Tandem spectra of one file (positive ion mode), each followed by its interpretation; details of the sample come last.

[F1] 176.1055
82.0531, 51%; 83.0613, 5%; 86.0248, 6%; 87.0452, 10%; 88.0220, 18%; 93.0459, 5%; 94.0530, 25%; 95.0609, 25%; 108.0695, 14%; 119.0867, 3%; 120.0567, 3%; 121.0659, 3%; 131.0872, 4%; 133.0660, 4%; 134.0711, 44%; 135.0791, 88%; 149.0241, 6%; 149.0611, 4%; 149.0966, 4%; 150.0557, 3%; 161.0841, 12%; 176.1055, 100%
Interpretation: Small ions: 134.0711 C7H8N3+. Formula: undetermined. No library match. Observed at 10 s.

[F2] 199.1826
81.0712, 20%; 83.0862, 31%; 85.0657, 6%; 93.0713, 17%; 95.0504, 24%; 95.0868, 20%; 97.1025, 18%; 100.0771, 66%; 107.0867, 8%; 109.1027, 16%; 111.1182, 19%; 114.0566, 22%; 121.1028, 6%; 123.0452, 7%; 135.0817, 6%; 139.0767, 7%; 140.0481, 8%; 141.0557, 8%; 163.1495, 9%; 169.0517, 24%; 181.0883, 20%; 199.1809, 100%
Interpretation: Small ions: 83.0862 C6H11+. Formula: undetermined. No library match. Observed at 16 s.

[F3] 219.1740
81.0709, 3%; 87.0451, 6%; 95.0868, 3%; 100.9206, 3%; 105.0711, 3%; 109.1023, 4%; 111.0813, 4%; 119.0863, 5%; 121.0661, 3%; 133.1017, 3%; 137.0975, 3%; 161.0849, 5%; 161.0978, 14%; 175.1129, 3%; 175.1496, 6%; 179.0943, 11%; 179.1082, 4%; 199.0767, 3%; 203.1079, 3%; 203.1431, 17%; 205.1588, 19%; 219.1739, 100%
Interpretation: Ion formula probably C15H23O+. Observed at 12 s.

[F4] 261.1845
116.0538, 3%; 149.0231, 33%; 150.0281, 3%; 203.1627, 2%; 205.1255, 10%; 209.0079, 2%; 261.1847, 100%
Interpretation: Ion formula probably C17H25O2+. A better scan would help confirm this. Observed at 24 s.

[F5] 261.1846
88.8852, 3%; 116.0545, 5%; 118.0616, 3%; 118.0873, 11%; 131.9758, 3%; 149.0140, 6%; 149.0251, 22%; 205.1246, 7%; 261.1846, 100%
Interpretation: Ion formula probably C17H25O2+. A better scan would help confirm this. Observed at 8 s.

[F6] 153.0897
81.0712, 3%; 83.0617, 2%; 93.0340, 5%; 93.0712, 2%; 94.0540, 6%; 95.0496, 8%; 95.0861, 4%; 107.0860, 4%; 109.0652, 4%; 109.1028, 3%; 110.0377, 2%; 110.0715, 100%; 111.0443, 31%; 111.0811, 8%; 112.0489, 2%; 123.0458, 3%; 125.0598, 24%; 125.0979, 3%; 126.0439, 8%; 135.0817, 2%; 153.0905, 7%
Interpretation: Neutral losses: C2H4 to 125.0598, C3H6 to 111.0443. C9H13O2+; most likely C9H12O2 as [M+H]+. No structure assigned. Observed at 28 s.

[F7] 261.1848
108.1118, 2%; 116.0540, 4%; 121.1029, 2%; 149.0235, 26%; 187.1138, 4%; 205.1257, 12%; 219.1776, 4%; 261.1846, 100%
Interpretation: Ion formula probably C17H25O2+. The call may need more than this one scan. Observed at 3 s.

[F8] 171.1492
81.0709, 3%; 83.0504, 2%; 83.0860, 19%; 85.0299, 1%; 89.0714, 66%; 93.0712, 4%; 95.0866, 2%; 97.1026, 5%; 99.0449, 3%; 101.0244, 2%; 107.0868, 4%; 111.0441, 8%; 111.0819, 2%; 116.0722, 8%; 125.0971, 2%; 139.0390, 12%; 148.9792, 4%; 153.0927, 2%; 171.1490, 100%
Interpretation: C9H19N2O+; most likely C9H18N2O as [M+H]+. No structure assigned. Observed at 3 s.
Structure candidates for C9H18N2O [M+H]+, most likely first: 0.25 3-Cyclohexyl-1,1-dimethylurea, CN(C)C(=O)NC1CCCCC1 | 0.05 1-Cyclohexyl-3-ethylurea, CCNC(=O)NC1CCCCC1 | 0.70 none of these

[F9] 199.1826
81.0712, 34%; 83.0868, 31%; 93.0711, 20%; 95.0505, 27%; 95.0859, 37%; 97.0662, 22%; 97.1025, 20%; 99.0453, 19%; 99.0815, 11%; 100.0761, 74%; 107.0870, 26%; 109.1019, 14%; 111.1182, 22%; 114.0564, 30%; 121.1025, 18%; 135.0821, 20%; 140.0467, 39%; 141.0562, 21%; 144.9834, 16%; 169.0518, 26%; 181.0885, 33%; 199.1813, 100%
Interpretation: Small ions: 109.1019 C8H13+, 100.0761 C5H10NO+, 95.0859 C7H11+. Formula: undetermined. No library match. Observed at 4 s.

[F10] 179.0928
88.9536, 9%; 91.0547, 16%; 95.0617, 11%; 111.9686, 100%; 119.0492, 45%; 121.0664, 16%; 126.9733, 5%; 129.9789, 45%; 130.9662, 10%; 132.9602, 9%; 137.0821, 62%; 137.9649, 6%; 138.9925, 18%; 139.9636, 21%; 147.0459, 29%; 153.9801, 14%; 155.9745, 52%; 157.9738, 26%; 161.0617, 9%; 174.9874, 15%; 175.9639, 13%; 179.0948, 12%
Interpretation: Neutral losses: C2H2O to 137.0821. Ion formula probably C8H11N4O+. A better scan would help confirm this. Much of the strong signal is not assigned to this ion. Observed at 9 s.

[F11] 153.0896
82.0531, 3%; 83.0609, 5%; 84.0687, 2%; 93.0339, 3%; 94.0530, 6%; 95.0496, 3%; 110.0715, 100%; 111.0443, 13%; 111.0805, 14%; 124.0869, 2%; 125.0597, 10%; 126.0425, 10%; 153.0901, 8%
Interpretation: Neutral losses: C2H2O to 111.0805. C9H13O2+; most likely C9H12O2 as [M+H]+. No structure assigned. Observed at 17 s.

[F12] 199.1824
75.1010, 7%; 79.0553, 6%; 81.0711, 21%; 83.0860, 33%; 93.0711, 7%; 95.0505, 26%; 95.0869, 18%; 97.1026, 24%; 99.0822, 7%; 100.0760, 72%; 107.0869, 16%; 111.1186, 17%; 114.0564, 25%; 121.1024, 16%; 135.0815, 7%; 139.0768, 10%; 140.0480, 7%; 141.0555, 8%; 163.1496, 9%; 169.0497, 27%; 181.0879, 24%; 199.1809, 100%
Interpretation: Small ions: 100.0760 C5H10NO+, 83.0860 C6H11+. Formula: undetermined. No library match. Observed at 21 s.

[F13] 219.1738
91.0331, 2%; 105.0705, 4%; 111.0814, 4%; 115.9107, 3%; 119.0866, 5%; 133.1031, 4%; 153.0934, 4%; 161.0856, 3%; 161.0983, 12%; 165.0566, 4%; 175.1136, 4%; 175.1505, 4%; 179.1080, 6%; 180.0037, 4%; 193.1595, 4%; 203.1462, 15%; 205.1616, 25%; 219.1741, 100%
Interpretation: Ion formula probably C15H23O+. Observed at 17 s.

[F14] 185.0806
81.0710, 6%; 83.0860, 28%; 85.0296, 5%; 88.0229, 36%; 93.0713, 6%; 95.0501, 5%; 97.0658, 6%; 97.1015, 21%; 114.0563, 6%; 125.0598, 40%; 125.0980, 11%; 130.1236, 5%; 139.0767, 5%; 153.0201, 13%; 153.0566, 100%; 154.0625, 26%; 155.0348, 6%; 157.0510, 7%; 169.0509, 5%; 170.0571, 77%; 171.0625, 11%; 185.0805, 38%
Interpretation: Neutral losses: C2H4O2 to 125.0598. C9H13O4+; most likely C9H12O4 as [M+H]+. No structure assigned. Observed at 15 s.

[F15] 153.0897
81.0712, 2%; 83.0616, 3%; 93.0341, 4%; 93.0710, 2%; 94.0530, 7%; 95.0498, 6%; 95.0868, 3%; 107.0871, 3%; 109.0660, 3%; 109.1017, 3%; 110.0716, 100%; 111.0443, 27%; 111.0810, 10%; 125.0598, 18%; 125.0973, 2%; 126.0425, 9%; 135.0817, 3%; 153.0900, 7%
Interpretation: Neutral losses: C2H4 to 125.0598, C3H6 to 111.0443. C9H13O2+; most likely C9H12O2 as [M+H]+. No structure assigned. Observed at 23 s.

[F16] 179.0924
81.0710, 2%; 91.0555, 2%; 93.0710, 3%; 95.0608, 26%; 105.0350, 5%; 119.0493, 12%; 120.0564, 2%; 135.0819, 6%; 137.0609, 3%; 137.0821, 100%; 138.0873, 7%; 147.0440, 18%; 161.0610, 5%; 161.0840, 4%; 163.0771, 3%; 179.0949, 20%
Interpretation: Neutral losses: C2H2O to 137.0821. Ion formula probably C8H11N4O+. A better scan would help confirm this. Observed at 19 s.

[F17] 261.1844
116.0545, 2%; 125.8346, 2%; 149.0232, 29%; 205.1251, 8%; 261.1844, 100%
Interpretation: Ion formula probably C17H25O2+. A better scan would help confirm this. Observed at 19 s.

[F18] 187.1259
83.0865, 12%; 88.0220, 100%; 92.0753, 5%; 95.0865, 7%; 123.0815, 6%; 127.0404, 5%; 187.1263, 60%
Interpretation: [M+H]+ of C9H18N2S; best candidate, uncertain: 3-cyclohexyl-1,1-dimethylthiourea, CN(C)C(=S)NC1CCCCC1. Observed at 25 s.
Structure candidates for C9H18N2S [M+H]+, most likely first: 0.64 3-cyclohexyl-1,1-dimethylthiourea, CN(C)C(=S)NC1CCCCC1 | 0.36 none of these

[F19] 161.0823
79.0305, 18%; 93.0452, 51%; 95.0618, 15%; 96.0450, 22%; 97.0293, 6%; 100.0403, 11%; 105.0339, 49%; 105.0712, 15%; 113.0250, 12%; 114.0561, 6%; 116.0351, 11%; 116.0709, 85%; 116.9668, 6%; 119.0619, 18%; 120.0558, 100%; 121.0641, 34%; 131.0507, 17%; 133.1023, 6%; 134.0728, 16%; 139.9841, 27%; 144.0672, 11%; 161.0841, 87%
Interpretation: Neutral losses: HCN to 134.0728. Small ions: 120.0558 C6H6N3+, 96.0450 C5H6NO+, 93.0452 C5H5N2+. Formula: undetermined. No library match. Observed at 5 s.

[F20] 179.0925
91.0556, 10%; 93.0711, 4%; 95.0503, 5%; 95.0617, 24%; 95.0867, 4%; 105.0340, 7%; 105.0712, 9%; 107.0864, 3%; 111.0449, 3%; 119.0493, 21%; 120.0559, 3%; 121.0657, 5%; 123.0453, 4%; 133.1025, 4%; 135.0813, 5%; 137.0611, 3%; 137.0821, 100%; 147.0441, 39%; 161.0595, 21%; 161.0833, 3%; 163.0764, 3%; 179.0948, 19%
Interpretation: Neutral losses: C2H2O to 137.0821. Ion formula probably C8H11N4O+. A better scan would help confirm this. Observed at 25 s.

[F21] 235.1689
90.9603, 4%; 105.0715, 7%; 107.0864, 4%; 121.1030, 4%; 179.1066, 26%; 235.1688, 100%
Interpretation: Neutral losses: C4H8 to 179.1066. C15H23O2+; most likely C15H22O2 as [M+H]+. No structure assigned. Observed at 20 s.
Structure candidates for C15H22O2 [M+H]+, most likely first: 0.14 1-(4-butoxyphenyl)pentan-1-one, CCCCOc1ccc(C(=O)CCCC)cc1 | 0.06 4-methoxy-2,3,5-trimethyl-6-(3-methylbut-3-enyl)phenol, C=C(C)CCc1c(C)c(OC)c(C)c(C)c1O | 0.04 butyl 4-tert-butylbenzoate, CCCCOC(=O)c1ccc(C(C)(C)C)cc1 | 0.76 none of these

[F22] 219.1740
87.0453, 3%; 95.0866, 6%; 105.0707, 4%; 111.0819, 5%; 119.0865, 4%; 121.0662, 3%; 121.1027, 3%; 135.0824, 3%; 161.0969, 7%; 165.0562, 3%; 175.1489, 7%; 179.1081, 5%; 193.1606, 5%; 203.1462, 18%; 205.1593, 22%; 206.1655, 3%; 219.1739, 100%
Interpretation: Ion formula probably C15H23O+. Observed at 28 s.

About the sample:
Listed for the study as a whole: Homo sapiens, environmental samples
Instrument: Orbitrap (Q-Exactive)
Preparation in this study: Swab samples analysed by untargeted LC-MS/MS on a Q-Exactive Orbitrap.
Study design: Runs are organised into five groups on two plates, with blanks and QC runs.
Material: swab
